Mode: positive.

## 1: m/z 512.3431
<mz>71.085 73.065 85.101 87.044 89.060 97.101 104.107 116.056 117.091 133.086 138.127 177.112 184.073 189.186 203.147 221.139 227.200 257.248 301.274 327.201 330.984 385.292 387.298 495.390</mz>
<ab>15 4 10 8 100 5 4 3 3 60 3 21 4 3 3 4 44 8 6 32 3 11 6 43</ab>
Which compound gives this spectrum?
Tentative composition C24H50NO10+. (p = 0.67) The spectrum may be mixed. Retention 1.9 min. Collision energy 35.
Assigned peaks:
- 71.085: C5H11+
- 85.101: C6H13+
- 87.044: C4H7O2+
- 89.060: C4H9O2+
- 97.101: C7H13+
- 227.200: C14H27O2+
- 257.248: C16H33O2+
- 301.274: C18H37O3+
- 327.201: C14H31O8+

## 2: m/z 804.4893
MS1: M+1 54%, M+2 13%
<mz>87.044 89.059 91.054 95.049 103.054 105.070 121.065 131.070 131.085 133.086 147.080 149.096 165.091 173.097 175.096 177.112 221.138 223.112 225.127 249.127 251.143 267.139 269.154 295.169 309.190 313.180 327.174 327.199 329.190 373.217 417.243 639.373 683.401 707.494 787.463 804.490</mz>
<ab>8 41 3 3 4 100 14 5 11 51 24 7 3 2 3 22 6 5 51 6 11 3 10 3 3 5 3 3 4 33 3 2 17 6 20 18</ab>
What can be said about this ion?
Likely formula C44H66O12 ([M+NH4]+, ion C44H70NO12+). (p = 0.86). Retention 1.9 min. Collision energy 35.
Assigned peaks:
- 87.044: C4H7O2+
- 105.070: C8H9+
- 121.065: C8H9O+
- 131.070: C6H11O3+
- 131.085: C10H11+
- 147.080: C10H11O+
- 149.096: C10H13O+
- 223.112: C16H15O+
- 225.127: C16H17O+
- 249.127: C18H17O+
- 251.143: C18H19O+
- 269.154: C18H21O2+
- 313.180: C20H25O3+
- 329.190: C24H25O+
- 683.401: C36H59O12+
- 787.463: C44H67O12+ (NH3 lost)
- 804.490: C44H70NO12+ (precursor)

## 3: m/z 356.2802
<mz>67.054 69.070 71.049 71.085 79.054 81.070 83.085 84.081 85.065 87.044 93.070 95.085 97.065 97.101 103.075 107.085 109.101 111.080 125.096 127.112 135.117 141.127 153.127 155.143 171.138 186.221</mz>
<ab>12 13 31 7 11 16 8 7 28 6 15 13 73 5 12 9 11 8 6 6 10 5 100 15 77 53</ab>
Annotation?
Tentative composition C20H38NO4+. This scan alone may not settle the call. (p = 0.86) The spectrum may be mixed. Retention 2.0 min. Collision energy 35.
Assigned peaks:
- 67.054: C5H7+
- 69.070: C5H9+
- 71.049: C4H7O+
- 71.085: C5H11+
- 79.054: C6H7+
- 81.070: C6H9+
- 83.085: C6H11+
- 84.081: C5H10N+
- 85.065: C5H9O+
- 87.044: C4H7O2+
- 93.070: C7H9+
- 95.085: C7H11+
- 97.065: C6H9O+
- 97.101: C7H13+
- 103.075: C5H11O2+
- 107.085: C8H11+
- 109.101: C8H13+
- 111.080: C7H11O+
- 125.096: C8H13O+
- 127.112: C8H15O+
- 135.117: C10H15+
- 141.127: C9H17O+
- 153.127: C10H17O+
- 155.143: C10H19O+
- 171.138: C10H19O2+
- 186.221: C12H28N+

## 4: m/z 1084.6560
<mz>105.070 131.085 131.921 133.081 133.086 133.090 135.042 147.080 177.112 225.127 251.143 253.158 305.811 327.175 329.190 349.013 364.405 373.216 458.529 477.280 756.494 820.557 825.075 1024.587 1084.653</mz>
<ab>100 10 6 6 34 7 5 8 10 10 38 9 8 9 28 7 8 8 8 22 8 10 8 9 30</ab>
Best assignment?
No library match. No confident formula. Small ions: 131.085 C10H11+, 105.070 C8H9+. Retention 2.0 min. Collision energy 35.

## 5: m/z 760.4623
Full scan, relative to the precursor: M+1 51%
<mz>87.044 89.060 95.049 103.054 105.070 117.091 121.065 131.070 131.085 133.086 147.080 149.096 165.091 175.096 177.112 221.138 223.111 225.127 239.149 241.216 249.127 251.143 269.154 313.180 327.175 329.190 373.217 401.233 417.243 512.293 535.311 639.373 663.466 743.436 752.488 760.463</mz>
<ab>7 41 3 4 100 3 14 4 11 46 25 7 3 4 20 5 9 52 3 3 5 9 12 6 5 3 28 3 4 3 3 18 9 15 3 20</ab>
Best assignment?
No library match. No confident formula. Mass differences fit NH3 to 743.436. Small ions: 149.096 C10H13O+, 131.085 C10H11+, 121.065 C8H9O+, 105.070 C8H9+, 89.060 C4H9O2+, 87.044 C4H7O2+. Often a marker: 89.060 (polyethylene glycol unit); isomers are possible. Retention 2.0 min. Collision energy 35.

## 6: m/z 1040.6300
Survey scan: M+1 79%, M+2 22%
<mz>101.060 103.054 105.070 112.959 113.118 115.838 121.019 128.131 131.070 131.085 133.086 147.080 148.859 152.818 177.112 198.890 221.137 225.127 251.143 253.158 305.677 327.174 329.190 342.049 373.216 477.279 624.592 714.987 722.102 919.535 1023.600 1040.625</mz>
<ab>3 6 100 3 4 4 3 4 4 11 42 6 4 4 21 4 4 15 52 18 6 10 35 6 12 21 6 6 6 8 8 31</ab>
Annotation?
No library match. No confident formula. Small ions: 131.085 C10H11+, 105.070 C8H9+, 103.054 C8H7+. Retention 2.0 min. Collision energy 35.

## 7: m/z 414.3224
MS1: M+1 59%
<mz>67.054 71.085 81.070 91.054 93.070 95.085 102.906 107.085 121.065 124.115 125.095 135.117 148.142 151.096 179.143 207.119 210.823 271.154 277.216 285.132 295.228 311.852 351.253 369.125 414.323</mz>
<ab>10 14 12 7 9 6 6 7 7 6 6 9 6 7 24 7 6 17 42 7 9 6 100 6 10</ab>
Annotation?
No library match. No confident formula. Small ions: 151.096 C6H15O4+, 135.117 C10H15+, 121.065 C8H9O+, 107.085 C8H11+, 95.085 C7H11+, 93.070 C7H9+, 91.054 C7H7+, 81.070 C6H9+, 71.085 C5H11+, 67.054 C5H7+. Retention 2.0 min. Collision energy 35.

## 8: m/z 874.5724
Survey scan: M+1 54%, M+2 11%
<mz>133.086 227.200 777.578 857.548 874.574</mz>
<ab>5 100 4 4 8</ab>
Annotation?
Tentative composition C42H84NO17+. (p = 0.66). Retention 2.0 min. Collision energy 35.
Assigned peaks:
- 227.200: C14H27O2+
- 857.548: C42H81O17+ (NH3 lost)
- 874.574: C42H84NO17+ (precursor)

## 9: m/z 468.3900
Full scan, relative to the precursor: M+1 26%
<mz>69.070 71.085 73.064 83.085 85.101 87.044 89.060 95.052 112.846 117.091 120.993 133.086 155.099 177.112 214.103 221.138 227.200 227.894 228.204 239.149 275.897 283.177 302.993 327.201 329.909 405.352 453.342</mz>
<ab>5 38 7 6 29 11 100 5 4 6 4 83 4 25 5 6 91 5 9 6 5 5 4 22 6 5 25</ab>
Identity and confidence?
Likely formula C24H50O7 ([M+NH4]+, ion C24H54NO7+). This scan alone may not settle the call. (p = 0.71). Retention 2.0 min. Collision energy 35.
Assigned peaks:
- 69.070: C5H9+
- 71.085: C5H11+
- 73.064: C4H9O+
- 83.085: C6H11+
- 85.101: C6H13+
- 87.044: C4H7O2+
- 117.091: C6H13O2+
- 227.200: C14H27O2+
Possible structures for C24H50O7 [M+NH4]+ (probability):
- Hexaethylene glycol monododecyl ether, CCCCCCCCCCCCOCCOCCOCCOCCOCCOCCO, p=28%
- not listed, p=72%

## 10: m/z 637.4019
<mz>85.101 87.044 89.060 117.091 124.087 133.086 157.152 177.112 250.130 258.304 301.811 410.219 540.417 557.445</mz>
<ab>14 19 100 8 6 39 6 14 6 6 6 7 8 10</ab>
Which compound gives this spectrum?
Tentatively CCCCCCCCCCCCOCCOCCOCCOCCOCCOCCOCCOCCOS(=O)(=O)O or a related isomer (C28H58O12S, [M+NH4]+). Likely class: Organic sulfuric acids and derivatives. What was isolated is the M+1 isotope of that ion. (p = 0.67) The spectrum may be mixed. Retention 2.0 min. Collision energy 35.

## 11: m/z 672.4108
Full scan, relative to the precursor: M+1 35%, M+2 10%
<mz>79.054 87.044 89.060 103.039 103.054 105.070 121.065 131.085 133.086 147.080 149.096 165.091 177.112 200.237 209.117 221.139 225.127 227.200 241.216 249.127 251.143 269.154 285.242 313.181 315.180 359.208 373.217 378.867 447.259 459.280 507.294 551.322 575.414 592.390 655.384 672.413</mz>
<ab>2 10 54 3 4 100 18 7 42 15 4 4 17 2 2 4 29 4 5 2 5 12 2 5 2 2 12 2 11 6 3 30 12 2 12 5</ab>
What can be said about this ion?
Tentative composition C38H58NO9+. This scan alone may not settle the call. (p = 0.73). Retention 2.0 min. Collision energy 35.
Assigned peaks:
- 87.044: C4H7O2+
- 105.070: C8H9+
- 121.065: C8H9O+
- 131.085: C10H11+
- 147.080: C10H11O+
- 165.091: C10H13O2+
- 225.127: C16H17O+
- 227.200: C14H27O2+
- 241.216: C15H29O2+
- 251.143: C18H19O+
- 269.154: C18H21O2+
- 447.259: C22H39O9+
- 551.322: C30H47O9+
- 655.384: C38H55O9+ (NH3 lost)
- 672.413: C38H58NO9+ (precursor)
Possible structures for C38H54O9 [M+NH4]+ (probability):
- CC(OCCOCCOCCOCCOCCOCCOCCOCCOc1ccc(C(C)c2ccccc2)cc1)c1ccccc1 (in silico), p=10%
- not listed, p=90%

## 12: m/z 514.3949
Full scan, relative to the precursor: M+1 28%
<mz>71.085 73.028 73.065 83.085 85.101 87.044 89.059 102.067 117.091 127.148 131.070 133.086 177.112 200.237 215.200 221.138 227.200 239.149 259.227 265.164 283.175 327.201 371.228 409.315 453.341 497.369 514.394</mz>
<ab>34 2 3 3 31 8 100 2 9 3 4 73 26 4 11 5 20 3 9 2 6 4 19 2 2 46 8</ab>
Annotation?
[M+NH4]+ of C25H52O9; best candidate, uncertain: CCCCCCCCCOCCOCCOCCOCCOCCOCCOCCOCCO. Likely class: Organooxygen compounds. (p = 0.51). Retention 2.0 min. Collision energy 35.
Assigned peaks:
- 71.085: C5H11+
- 85.101: C6H13+
- 87.044: C4H7O2+
- 89.059: C4H9O2+
- 117.091: C6H13O2+
- 200.237: C13H30N+
- 215.200: C13H27O2+
- 221.138: C10H21O5+
- 227.200: C14H27O2+
- 259.227: C15H31O3+
- 283.175: C12H27O7+
- 371.228: C16H35O9+
- 497.369: C25H53O9+ (NH3 lost)
- 514.394: C25H56NO9+ (precursor)
Possible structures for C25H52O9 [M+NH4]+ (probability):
- CCCCCCCCCOCCOCCOCCOCCOCCOCCOCCOCCO, p=51%
- not listed, p=49%

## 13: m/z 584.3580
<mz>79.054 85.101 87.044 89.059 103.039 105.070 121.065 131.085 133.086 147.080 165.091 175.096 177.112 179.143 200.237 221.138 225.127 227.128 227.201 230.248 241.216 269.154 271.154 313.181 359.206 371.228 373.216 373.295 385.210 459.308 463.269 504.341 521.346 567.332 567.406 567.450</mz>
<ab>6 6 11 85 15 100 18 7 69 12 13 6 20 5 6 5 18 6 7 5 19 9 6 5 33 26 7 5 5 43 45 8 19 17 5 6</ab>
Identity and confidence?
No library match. No confident formula. Small ions: 131.085 C10H11+, 121.065 C8H9O+, 105.070 C8H9+, 103.039 C4H7O3+, 89.059 C4H9O2+, 87.044 C4H7O2+, 85.101 C6H13+, 79.054 C6H7+. Often a marker: 89.059 (polyethylene glycol unit); isomers are possible. The spectrum may be mixed. Retention 2.0 min. Collision energy 35.

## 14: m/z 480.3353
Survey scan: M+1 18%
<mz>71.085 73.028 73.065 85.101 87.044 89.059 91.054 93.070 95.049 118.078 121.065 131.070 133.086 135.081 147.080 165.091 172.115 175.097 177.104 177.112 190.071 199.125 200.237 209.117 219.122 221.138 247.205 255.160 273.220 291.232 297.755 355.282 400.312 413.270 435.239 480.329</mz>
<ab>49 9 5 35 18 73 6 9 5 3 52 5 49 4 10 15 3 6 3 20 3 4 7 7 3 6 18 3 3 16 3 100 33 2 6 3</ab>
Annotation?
Reads as multiply charged ion. Another ion of the same compound would help confirm this. (p = 0.90). Retention 2.0 min. Collision energy 35.

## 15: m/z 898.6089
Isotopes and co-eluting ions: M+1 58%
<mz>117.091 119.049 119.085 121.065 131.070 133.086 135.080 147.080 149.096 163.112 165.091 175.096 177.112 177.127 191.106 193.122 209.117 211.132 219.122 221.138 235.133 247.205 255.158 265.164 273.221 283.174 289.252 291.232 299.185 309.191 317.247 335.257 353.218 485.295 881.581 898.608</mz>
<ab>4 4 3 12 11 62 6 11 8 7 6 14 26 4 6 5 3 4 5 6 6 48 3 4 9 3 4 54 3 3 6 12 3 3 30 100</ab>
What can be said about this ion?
Tentatively CCCCCCCCCc1ccc(OCCOCCOCCOCCOCCOCCOCCOCCOCCOCCOCCOCCOCCOCCOCCO)cc1 or a related isomer (C45H84O16, [M+NH4]+). (p = 0.51). Retention 2.0 min. Collision energy 35.
Assigned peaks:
- 117.091: C6H13O2+
- 119.049: C8H7O+
- 119.085: C9H11+
- 121.065: C8H9O+
- 131.070: C6H11O3+
- 135.080: C9H11O+
- 147.080: C10H11O+
- 149.096: C10H13O+
- 163.112: C11H15O+
- 165.091: C10H13O2+
- 175.096: C8H15O4+
- 177.127: C12H17O+
- 191.106: C12H15O2+
- 193.122: C12H17O2+
- 209.117: C12H17O3+
- 211.132: C12H19O3+
- 219.122: C10H19O5+
- 221.138: C10H21O5+
- 235.133: C14H19O3+
- 247.205: C17H27O+
- 255.158: C14H23O4+
- 265.164: C12H25O6+
- 273.221: C19H29O+
- 283.174: C12H27O7+
- 289.252: C20H33O+
- 291.232: C19H31O2+
- 299.185: C16H27O5+
- 309.191: C14H29O7+
- 317.247: C21H33O2+
- 335.257: C21H35O3+
- 353.218: C16H33O8+
- 485.295: C22H45O11+
- 881.581: C45H85O16+ (NH3 lost)
- 898.608: C45H88NO16+ (precursor)
Possible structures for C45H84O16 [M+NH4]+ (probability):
- CCCCCCCCCc1ccc(OCCOCCOCCOCCOCCOCCOCCOCCOCCOCCOCCOCCOCCOCCOCCO)cc1, p=25%
- CCCCCC(C)(CC)c1ccc(OCCOCCOCCOCCOCCOCCOCCOCCOCCOCCOCCOCCOCCOCCOCCO)cc1, p=4%
- not listed, p=71%

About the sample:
Organism or sample type: Homo sapiens
Mass spectrometer: Obitrap ID-X Tribrid
Study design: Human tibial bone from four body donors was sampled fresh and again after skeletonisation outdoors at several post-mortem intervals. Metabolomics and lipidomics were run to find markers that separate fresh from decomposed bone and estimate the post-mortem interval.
Sample metadata: time: 2-10 days (fresh, pre-placement); material: tibial bone; decomposition stage: Fresh; method: reversed-phase C18, positive ESI, lipidomics; clinical group: deceased body donor
Dataset: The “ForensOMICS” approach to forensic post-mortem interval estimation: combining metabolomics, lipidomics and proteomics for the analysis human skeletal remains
